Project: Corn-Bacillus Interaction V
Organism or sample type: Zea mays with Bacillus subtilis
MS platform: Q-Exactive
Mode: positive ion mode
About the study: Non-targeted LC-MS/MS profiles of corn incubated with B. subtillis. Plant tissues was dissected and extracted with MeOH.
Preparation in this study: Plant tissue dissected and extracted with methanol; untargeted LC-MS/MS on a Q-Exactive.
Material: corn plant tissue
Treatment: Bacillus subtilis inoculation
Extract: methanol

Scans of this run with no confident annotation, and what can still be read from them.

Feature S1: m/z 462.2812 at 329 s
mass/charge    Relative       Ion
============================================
90.977         6
162.130        4
163.112        4              C11H15O+
181.122        7              C11H17O2+
190.123        6              C12H16NO+
208.133        15             C12H18NO2+
213.112        5              C11H17O4+
226.144        7              C12H20NO3+
290.141        10
342.246        3
350.158        5              C16H25NNaO6+
402.262        24             C22H37NNaO4+
403.263        5
462.282        100            C24H41NNaO6+ precursor
Which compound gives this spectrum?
Likely formula C24H41NO6 ([M+Na]+, ion C24H41NNaO6+). A better scan would help confirm this.

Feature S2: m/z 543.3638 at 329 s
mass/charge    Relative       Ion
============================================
121.102        11
161.135        9
188.144        15             C13H18N+
189.128        16             C13H17O+
207.138        41             C13H19O2+
216.142        9
234.149        100            C14H20NO2+
235.135        8
235.154        18
252.159        23             C14H22NO3+
294.169        53             C16H24NO4+
295.180        8              C19H23N2O+
312.180        81             C16H26NO5+
313.183        14
What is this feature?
Best ion formula, uncertain: C28H51N2O8+.

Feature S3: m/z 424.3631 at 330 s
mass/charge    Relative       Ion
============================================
85.101         14             C6H13+
89.060         100
90.064         3
133.086        56
134.091        3
151.097        5              C6H15O4+
177.112        10
239.149        24             C10H23O6+
240.155        4
257.251        4
365.193        12
383.226        3
407.337        22             C22H47O6+
408.341        8
Annotation?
[M+NH4]+ of C22H46O6; probably Laureth-5, CCCCCCCCCCCCOCCOCCOCCOCCOCCO or a near isomer. Likely class: Organooxygen compounds.
Possible structures for C22H46O6 [M+NH4]+ (probability): Laureth-5, CCCCCCCCCCCCOCCOCCOCCOCCOCCO (81%); something else (19%)

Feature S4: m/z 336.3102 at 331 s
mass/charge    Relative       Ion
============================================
81.070         5              C6H9+
85.101         16             C6H13+
89.060         100
90.063         5
95.086         6              C7H11+
97.101         5              C7H13+
107.070        7              C4H11O3+
109.101        4
133.086        28
151.096        67             C6H15O4+
152.100        5
184.889        6
297.240        7
319.283        16             C18H39O4+
Identity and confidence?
[M+NH4]+ of C18H38O4; probably Triethylene Glycol Monododecyl Ether, CCCCCCCCCCCCOCCOCCOCCO or a near isomer.
Possible structures for C18H38O4 [M+NH4]+ (probability): Triethylene Glycol Monododecyl Ether, CCCCCCCCCCCCOCCOCCOCCO (71%); 2-[2-[2-(10-methylundecoxy)ethoxy]ethoxy]ethanol, CC(C)CCCCCCCCCOCCOCCOCCO (6%); 2-[2-[2-(3-methylundecoxy)ethoxy]ethoxy]ethanol, CCCCCCCCC(C)CCOCCOCCOCCO (5%); 2-[2-[2-(9-methylundecoxy)ethoxy]ethoxy]ethanol, CCC(C)CCCCCCCCOCCOCCOCCO (4%); 2-[2-[2-(5-methylundecoxy)ethoxy]ethoxy]ethanol, CCCCCCC(C)CCCCOCCOCCOCCO (3%); something else (11%)

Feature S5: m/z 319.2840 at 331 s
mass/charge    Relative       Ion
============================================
81.071         3
85.101         17             C6H13+
89.060         100
90.063         6
95.086         2
107.070        6              C4H11O3+
133.086        18
151.096        34             C6H15O4+
184.889        65
252.877        8
What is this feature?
[M+H]+ of C18H38O4; a weak lead is Triethylene Glycol Monododecyl Ether, CCCCCCCCCCCCOCCOCCOCCO or something close to it.
Possible structures for C18H38O4 [M+H]+ (probability): Triethylene Glycol Monododecyl Ether, CCCCCCCCCCCCOCCOCCOCCO (70%); something else (30%)

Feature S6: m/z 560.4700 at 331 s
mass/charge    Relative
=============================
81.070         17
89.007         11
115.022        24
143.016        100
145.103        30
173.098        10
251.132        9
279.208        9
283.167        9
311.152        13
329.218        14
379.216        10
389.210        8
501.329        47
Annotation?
Best ion formula, uncertain: C32H66NO4S+. A better scan would help confirm this.

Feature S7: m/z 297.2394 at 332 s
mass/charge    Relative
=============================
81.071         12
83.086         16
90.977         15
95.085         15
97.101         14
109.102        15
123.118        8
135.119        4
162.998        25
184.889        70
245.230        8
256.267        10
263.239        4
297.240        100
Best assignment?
Formula: undetermined. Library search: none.

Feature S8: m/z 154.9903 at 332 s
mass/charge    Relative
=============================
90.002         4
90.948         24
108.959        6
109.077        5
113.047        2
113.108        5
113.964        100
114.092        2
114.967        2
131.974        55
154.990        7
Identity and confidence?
Likely inorganic or metal-containing ion.

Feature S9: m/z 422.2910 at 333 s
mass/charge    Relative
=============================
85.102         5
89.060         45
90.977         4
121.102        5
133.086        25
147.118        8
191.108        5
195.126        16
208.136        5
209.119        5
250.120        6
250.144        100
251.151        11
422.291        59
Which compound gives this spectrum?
Tentative formulas, best first: C24H40NO5+ 0.69. Under C24H40NO5+: main product ions: 250.144 C14H20NO3+, 85.102 C6H13+. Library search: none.

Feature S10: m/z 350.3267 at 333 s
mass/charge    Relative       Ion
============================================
81.070         4              C6H9+
85.101         25             C6H13+
89.060         90
90.063         5
95.086         5              C7H11+
107.070        6              C4H11O3+
109.101        3
133.086        22
151.096        100            C6H15O4+
152.100        9
311.255        2
333.300        12             C19H41O4+
334.301        3
335.294        4
Annotation?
[M+NH4]+ of C19H40O4; a weak lead is 2-[2-(2-tridecoxyethoxy)ethoxy]ethanol, CCCCCCCCCCCCCOCCOCCOCCO or something close to it.
Possible structures for C19H40O4 [M+NH4]+ (probability): 2-[2-(2-tridecoxyethoxy)ethoxy]ethanol, CCCCCCCCCCCCCOCCOCCOCCO (56%); 2-[2-[2-(11-methyldodecoxy)ethoxy]ethoxy]ethanol, CC(C)CCCCCCCCCCOCCOCCOCCO (7%); something else (37%)

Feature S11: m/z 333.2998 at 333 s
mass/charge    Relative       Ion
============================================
85.101         21             C6H13+
89.060         100
91.054         41             C7H7+
107.071        4
129.988        17
133.086        19
151.096        53             C6H15O4+
152.102        3
184.892        7
240.268        24
241.275        8
286.866        7
291.870        7
309.881        6
Identity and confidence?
[M+H]+ of C19H40O4; a weak lead is 2-[2-(2-tridecoxyethoxy)ethoxy]ethanol, CCCCCCCCCCCCCOCCOCCOCCO or something close to it. Likely class: Organooxygen compounds.
Possible structures for C19H40O4 [M+H]+ (probability): 2-[2-(2-tridecoxyethoxy)ethoxy]ethanol, CCCCCCCCCCCCCOCCOCCOCCO (60%); 2-[2-[2-(11-methyldodecoxy)ethoxy]ethoxy]ethanol, CC(C)CCCCCCCCCCOCCOCCOCCO (4%); something else (36%)

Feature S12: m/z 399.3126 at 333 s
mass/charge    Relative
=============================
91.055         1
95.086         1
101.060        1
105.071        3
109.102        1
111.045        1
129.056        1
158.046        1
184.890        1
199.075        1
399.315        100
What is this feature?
Formula: undetermined. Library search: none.

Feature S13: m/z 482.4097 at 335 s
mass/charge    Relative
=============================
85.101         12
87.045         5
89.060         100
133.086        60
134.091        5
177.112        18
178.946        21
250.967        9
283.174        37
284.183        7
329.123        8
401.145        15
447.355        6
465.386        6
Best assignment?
Formula: undetermined. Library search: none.

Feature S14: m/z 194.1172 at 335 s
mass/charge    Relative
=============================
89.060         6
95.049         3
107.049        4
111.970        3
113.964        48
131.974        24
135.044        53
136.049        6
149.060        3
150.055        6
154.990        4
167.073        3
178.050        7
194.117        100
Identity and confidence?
Likely formula C11H15NO2 ([M+H]+, ion C11H16NO2+).

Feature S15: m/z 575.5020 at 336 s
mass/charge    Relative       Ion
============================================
81.070         32             C6H9+
83.086         10             C6H11+
85.101         11             C6H13+
93.071         8              C7H9+
95.085         32             C7H11+
97.101         9              C7H13+
109.101        16             C8H13+
119.086        9              C9H11+
123.118        10
193.086        14             C11H13O3+
209.081        14             C11H13O4+
211.097        100            C11H15O4+
212.103        9
271.117        12
Annotation?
Best ion formula, uncertain: C37H67O4+.
